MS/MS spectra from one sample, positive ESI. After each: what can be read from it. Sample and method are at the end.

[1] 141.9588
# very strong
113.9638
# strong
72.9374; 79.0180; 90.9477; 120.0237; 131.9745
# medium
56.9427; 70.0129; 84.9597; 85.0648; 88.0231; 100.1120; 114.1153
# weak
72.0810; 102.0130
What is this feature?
Reads as inorganic or metal-containing ion. (p = 0.80). It comes off at 2.3 min.

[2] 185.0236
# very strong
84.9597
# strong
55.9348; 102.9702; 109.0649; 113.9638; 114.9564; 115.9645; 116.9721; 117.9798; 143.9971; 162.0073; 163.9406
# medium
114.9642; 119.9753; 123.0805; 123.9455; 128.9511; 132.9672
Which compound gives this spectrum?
Reads as inorganic or metal-containing ion. (p = 0.80). It comes off at 2.3 min.

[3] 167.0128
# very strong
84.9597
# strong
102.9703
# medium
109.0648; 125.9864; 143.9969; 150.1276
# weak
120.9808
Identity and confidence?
Reads as inorganic or metal-containing ion. (p = 0.80). It comes off at 2.3 min.

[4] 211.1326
# very strong
133.1014 [C10H13+ loss of C2H6O3]; 151.1120 [C10H15O+ loss of C2H4O2]
# strong
88.0757; 91.0541 [C7H7+ loss of C5H12O3]; 93.0698 [C7H9+ loss of C5H10O3]; 109.0648 [C7H9O+ loss of C5H10O2]; 147.1169 [C11H15+ loss of CH2O2 + H2O]; 175.1120 [C12H15O+ loss of 2 H2O]; 193.1226 [C12H17O2+ loss of H2O]; 211.1325 [C12H19O3+ precursor]
# medium
69.0701 [C5H9+ loss of C7H10O3]; 81.0701 [C6H9+ loss of C6H10O3]; 85.0648 [C5H9O+ loss of C7H10O2]; 105.0336 [C7H5O+ loss of C5H14O2]; 105.0700 [C8H9+ loss of C4H10O3]; 134.1047; 149.0600 [C9H9O2+ loss of C3H10O]; 155.0701 [C8H11O3+ loss of C4H8]
What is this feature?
[M+H]+ of C12H18O3; best candidate, uncertain: Jasmonic acid, CCC=CCC1C(=O)CCC1CC(=O)O. (p = 0.63). It comes off at 2.4 min.
Structure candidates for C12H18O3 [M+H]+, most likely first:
- Jasmonic acid, CCC=CCC1C(=O)CCC1CC(=O)O 0.63
- not listed 0.37

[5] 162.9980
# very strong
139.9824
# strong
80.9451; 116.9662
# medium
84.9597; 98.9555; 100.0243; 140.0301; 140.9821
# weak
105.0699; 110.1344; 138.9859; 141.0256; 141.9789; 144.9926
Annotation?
Reads as inorganic or metal-containing ion. (p = 0.80). It comes off at 2.3 min.

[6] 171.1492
# very strong
100.1121 [C6H14N+ loss of C3H5NO]; 130.9666; 148.9770
# strong
89.0709 [C3H9N2O+ loss of C6H10]; 107.9505; 111.0805 [C7H11O+ loss of C2H8N2]; 125.0963 [C8H13O+ loss of CH6N2]; 142.1464; 150.0141; 171.1492 [C9H19N2O+ precursor]
# medium
72.0446 [C3H6NO+ loss of C6H13N]; 83.0856 [C6H11+ loss of C3H8N2O]; 89.9399; 93.0699 [C7H9+ loss of C2H10N2O]; 107.0856 [C8H11+ loss of CH8N2O]; 122.0193; 125.9612; 154.1225 [C9H16NO+ loss of NH3]
Which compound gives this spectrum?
C9H19N2O+; most likely C9H18N2O as [M+H]+. No structure assigned. (p = 0.82). It comes off at 2.1 min.

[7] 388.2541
# very strong
89.0597 [C4H9O2+ (piece *CCOCCO)]; 133.0862 [C6H13O3+ (piece *CCOCCOCCO)]
# strong
177.1125 [C8H17O4+ (piece *CCOCCOCCOCCO)]; 371.2274 [C16H35O9+ loss of NH3]
# medium
90.0632; 134.0897; 372.2309
# weak
283.1752
Identity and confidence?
Likely Octaethylene glycol, OCCOCCOCCOCCOCCOCCOCCOCCO (C16H34O9, [M+NH4]+). Class: Organooxygen compounds. (p = 0.90). It comes off at 2.4 min.
Structure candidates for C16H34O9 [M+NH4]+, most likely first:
- Octaethylene glycol, OCCOCCOCCOCCOCCOCCOCCOCCO 0.90
- not listed 0.10

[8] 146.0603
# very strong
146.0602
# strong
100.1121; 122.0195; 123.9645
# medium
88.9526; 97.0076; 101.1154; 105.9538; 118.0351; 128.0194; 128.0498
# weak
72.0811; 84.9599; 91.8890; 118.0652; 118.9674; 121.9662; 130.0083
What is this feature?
Composition C9H8NO+; not identified further. A better scan would help confirm this. It comes off at 2.4 min.

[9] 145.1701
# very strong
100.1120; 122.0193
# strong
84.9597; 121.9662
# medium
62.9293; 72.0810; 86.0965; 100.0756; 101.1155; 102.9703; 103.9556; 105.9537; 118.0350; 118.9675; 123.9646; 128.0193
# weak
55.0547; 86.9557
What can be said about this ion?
C8H21N2+; most likely C8H20N2 as [M+H]+. No structure assigned. Some main peaks are unassigned, so the spectrum may be mixed. It comes off at 2.1 min.

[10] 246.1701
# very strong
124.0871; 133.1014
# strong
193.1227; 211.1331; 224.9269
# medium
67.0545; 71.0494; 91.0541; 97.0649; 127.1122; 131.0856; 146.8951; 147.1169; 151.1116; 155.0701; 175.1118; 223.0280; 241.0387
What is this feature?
C12H24NO4+; most likely C12H20O4 as [M+NH4]+. No structure assigned. It comes off at 2.5 min.

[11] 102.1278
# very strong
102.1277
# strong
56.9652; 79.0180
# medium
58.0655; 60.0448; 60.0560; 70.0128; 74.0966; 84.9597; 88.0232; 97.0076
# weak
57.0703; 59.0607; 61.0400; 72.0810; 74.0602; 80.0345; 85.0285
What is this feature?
C6H16N+; most likely C6H15N as [M+H]+. No structure assigned. It comes off at 2.5 min.

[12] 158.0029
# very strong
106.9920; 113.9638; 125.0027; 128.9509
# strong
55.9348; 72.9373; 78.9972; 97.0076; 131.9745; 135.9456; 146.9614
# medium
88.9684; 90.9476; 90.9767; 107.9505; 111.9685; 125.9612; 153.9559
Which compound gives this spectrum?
Probably not a sample metabolite as such: iron adduct ion, FeC5H10O2+. A better scan would help confirm this. (p = 0.95). It comes off at 2.3 min.

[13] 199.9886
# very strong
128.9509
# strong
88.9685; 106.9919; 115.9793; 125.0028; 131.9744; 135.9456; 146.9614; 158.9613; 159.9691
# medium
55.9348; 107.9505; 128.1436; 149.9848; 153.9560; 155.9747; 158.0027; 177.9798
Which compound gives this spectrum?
Reads as inorganic or metal-containing ion. (p = 0.80). It comes off at 2.2 min.

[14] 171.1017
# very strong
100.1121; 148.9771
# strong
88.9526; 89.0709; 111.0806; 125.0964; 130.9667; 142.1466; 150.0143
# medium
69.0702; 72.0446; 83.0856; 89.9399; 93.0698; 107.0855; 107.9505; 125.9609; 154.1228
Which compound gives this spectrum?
Composition C9H15O3+; not identified further. A better scan would help confirm this. Some main peaks are unassigned, so the spectrum may be mixed. It comes off at 2.3 min.

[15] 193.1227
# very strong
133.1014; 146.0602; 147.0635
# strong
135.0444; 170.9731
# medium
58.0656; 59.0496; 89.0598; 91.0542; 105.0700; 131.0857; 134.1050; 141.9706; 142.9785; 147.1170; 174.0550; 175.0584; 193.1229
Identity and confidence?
Tentative composition C12H17O2+. Some main peaks are unassigned, so the spectrum may be mixed. It comes off at 2.5 min.

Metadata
Source: Homo sapiens
Instrument: Q Exactive
Clinical group: schizophrenia
Material: stool
Method: positive mode, Q Exactive
Study: Schizophrenia and aging study
